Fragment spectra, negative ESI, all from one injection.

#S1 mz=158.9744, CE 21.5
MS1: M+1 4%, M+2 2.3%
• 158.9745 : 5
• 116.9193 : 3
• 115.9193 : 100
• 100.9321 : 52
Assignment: Reads as inorganic or metal-containing ion. Eluted at 1545 s.

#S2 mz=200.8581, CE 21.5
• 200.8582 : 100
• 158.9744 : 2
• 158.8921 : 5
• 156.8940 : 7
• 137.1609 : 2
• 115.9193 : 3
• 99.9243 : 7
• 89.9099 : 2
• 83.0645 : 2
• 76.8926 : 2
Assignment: Reads as inorganic or metal-containing ion. Eluted at 1545 s.

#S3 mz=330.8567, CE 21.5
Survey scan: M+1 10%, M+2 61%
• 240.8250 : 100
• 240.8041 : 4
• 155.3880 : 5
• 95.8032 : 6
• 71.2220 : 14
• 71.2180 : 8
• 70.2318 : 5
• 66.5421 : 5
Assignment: Reads as inorganic or metal-containing ion. This scan alone may not settle the call. Eluted at 1545 s.

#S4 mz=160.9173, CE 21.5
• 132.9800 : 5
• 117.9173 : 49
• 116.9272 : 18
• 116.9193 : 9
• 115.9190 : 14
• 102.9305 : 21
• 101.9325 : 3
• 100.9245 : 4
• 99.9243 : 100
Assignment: Reads as inorganic or metal-containing ion. The spectrum may be mixed. Eluted at 1546 s.

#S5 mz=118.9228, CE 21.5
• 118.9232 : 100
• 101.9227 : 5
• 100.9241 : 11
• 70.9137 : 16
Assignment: Reads as inorganic or metal-containing ion. The spectrum may be mixed. Eluted at 1546 s.

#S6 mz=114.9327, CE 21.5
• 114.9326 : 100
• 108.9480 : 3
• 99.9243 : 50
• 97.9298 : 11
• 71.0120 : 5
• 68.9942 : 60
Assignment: Reads as inorganic or metal-containing ion. This scan alone may not settle the call. The spectrum may be mixed. Eluted at 1546 s.

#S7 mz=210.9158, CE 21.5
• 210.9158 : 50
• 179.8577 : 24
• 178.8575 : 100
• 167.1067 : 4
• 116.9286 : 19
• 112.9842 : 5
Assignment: Reads as inorganic or metal-containing ion. The spectrum may be mixed. Eluted at 1546 s.

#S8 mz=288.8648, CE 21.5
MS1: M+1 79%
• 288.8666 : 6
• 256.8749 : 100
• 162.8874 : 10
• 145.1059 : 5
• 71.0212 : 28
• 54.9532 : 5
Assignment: Reads as inorganic or metal-containing ion. This scan alone may not settle the call. Eluted at 1547 s.

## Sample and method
Organism: Solanum lycopersicum
Instrument: Thermo Q Exactive Plus Orbitrap
Strain: Moneymaker
Material: roots
Extract: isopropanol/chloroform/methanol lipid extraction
Treatment: hypoxia (48 h waterlogging)
Method: C30 reversed phase, negative mode
Study: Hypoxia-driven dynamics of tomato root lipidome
